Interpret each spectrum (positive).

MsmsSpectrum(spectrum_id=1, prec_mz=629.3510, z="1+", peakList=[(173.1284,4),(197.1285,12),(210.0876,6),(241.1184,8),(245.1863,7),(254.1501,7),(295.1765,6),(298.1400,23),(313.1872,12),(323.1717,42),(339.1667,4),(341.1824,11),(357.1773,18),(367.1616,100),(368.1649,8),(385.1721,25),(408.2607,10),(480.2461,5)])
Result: Best ion formula, uncertain: C28H49N6O10+. Eluted at 3.5 min.
Peak assignments: 480.2461 C22H34N5O7+; 385.1721 C16H25N4O7+; 341.1824 C15H25N4O5+; 339.1667 C15H23N4O5+; 323.1717 C15H23N4O4+; 298.1400 C13H20N3O5+; 254.1501 C12H20N3O3+; 245.1863 C12H25N2O3+; 241.1184 C11H17N2O4+; 210.0876 C9H12N3O3+; 197.1285 C10H17N2O2+; 173.1284 C8H17N2O2+

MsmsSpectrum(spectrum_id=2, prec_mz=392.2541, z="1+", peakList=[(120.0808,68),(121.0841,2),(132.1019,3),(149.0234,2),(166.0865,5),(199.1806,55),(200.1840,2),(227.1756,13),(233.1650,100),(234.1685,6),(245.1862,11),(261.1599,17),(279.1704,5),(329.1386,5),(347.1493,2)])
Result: Tentatively Phe-Leu-Leu, CC(C)CC(NC(=O)C(CC(C)C)NC(=O)C(N)Cc1ccccc1)C(=O)O or a related isomer (C21H33N3O4, [M+H]+). Likely class: Polypeptides. Eluted at 3.6 min.
Peak assignments: 279.1704 C15H23N2O3+; 261.1599 C15H21N2O2+; 245.1862 C12H25N2O3+; 233.1650 C14H21N2O+; 227.1756 C12H23N2O2+; 199.1806 C11H23N2O+; 166.0865 C9H12NO2+
Possible structures for C21H33N3O4 [M+H]+ (probability): 34% Phe-Leu-Leu, CC(C)CC(NC(=O)C(CC(C)C)NC(=O)C(N)Cc1ccccc1)C(=O)O; 14% Phe-Leu-Ile, CCC(C)C(NC(=O)C(CC(C)C)NC(=O)C(N)Cc1ccccc1)C(=O)O; 8% Phe-Ile-Leu, CCC(C)C(NC(=O)C(N)Cc1ccccc1)C(=O)NC(CC(C)C)C(=O)O; 5% Phe-Ile-Ile, CCC(C)C(NC(=O)C(NC(=O)C(N)Cc1ccccc1)C(C)CC)C(=O)O; 39% none of these

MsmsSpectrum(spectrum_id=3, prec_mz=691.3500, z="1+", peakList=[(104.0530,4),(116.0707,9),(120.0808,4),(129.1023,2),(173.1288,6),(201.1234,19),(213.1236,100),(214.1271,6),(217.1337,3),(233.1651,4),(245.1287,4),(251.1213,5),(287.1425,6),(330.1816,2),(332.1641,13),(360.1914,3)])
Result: Best ion formula, uncertain: C33H51N6O8S+. Eluted at 3.6 min.
Peak assignments: 251.1213 C13H19N2OS+; 245.1287 C14H17N2O2+; 213.1236 C10H17N2O3+; 201.1234 C9H17N2O3+; 173.1288 C8H17N2O2+; 116.0707 C5H10NO2+; 104.0530 C4H10NS+

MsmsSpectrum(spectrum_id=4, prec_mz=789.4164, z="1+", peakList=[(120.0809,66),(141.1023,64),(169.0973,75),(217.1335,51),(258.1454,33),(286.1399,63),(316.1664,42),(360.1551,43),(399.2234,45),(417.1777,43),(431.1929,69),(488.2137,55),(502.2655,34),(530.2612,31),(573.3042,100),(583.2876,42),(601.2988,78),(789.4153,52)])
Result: Best ion formula, uncertain: C37H57N8O11+. Eluted at 3.6 min.
Peak assignments: 789.4153 C37H57N8O11+ precursor; 601.2988 C29H41N6O8+; 360.1551 C18H22N3O5+; 316.1664 C17H22N3O3+; 286.1399 C12H20N3O5+; 217.1335 C13H17N2O+; 169.0973 C8H13N2O2+; 141.1023 C7H13N2O+

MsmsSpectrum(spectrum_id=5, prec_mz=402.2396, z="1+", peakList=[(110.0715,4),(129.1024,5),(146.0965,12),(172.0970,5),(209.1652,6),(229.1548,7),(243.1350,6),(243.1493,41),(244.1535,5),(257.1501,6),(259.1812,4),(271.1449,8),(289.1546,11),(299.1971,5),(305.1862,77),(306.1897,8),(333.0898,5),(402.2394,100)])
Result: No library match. Formula candidates: C22H32N3O4+ 0.12. Small ions: 172.0970 C8H14NO3+, 146.0965 C10H12N+, 110.0715 C5H8N3+. Eluted at 3.6 min.

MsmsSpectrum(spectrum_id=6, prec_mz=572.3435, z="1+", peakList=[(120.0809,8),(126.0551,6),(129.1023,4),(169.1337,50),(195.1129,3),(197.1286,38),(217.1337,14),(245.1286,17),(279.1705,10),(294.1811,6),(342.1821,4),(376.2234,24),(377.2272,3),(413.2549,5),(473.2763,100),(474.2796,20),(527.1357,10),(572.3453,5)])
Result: Tentatively CC(C)CC(NC(=O)C(Cc1ccccc1)NC(=O)C1CCCN1C(=O)C1CCCN1C(=O)C(N)C(C)C)C(=O)O or a related isomer (C30H45N5O6, [M+H]+). Likely class: Polypeptides. Eluted at 3.6 min.
Peak assignments: 572.3453 C30H46N5O6+ precursor; 473.2763 C25H37N4O5+ (loss of C5H9NO); 413.2549 C23H33N4O3+; 376.2234 C20H30N3O4+; 342.1821 C19H24N3O3+; 294.1811 C15H24N3O3+; 279.1705 C15H23N2O3+; 245.1286 C14H17N2O2+; 217.1337 C13H17N2O+; 197.1286 C10H17N2O2+; 169.1337 C9H17N2O+; 126.0551 C6H8NO2+
Possible structures for C30H45N5O6 [M+H]+ (probability): 55% CC(C)CC(NC(=O)C(Cc1ccccc1)NC(=O)C1CCCN1C(=O)C1CCCN1C(=O)C(N)C(C)C)C(=O)O; 5% CCC(C)C(NC(=O)C(Cc1ccccc1)NC(=O)C1CCCN1C(=O)C1CCCN1C(=O)C(N)C(C)C)C(=O)O (in silico); 40% none of these

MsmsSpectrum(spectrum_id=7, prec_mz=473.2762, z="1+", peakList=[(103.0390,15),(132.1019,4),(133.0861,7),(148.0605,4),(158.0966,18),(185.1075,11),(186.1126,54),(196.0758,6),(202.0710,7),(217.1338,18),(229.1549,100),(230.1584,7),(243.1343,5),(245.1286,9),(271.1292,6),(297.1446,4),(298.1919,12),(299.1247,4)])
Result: Likely formula C25H36N4O5 ([M+H]+, ion C25H37N4O5+). Eluted at 3.7 min.
Peak assignments: 298.1919 C18H24N3O+; 297.1446 C14H21N2O5+; 271.1292 C12H19N2O5+; 245.1286 C14H17N2O2+; 243.1343 C11H19N2O4+; 229.1549 C11H21N2O3+; 217.1338 C13H17N2O+; 202.0710 C8H12NO5+; 196.0758 C13H10NO+; 186.1126 C9H16NO3+; 185.1075 C12H13N2+; 158.0966 C11H12N+; 148.0605 C5H10NO4+; 132.1019 C6H14NO2+; 103.0390 C4H7O3+

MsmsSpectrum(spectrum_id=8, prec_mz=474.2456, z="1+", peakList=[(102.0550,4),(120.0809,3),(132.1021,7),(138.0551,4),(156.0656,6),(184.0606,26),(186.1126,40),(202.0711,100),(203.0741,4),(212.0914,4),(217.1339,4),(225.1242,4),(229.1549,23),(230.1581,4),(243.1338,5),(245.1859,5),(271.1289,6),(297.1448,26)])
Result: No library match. Formula: undetermined. Small ions: 156.0656 C7H10NO3+, 132.1021 C6H14NO2+. Eluted at 3.7 min.

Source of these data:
Species: Mycolicibacterium sp. BK598
MS platform: Q Exactive
Preparation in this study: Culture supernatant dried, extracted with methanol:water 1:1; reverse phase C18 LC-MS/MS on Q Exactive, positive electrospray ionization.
Strain: Mycolicibacterium sp. BK598
Material: culture supernatant
Method: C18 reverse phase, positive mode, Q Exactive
Extract: methanol-water (1:1)
Medium: R2A
Title: Populus trees 153 microbial isolates
MassIVE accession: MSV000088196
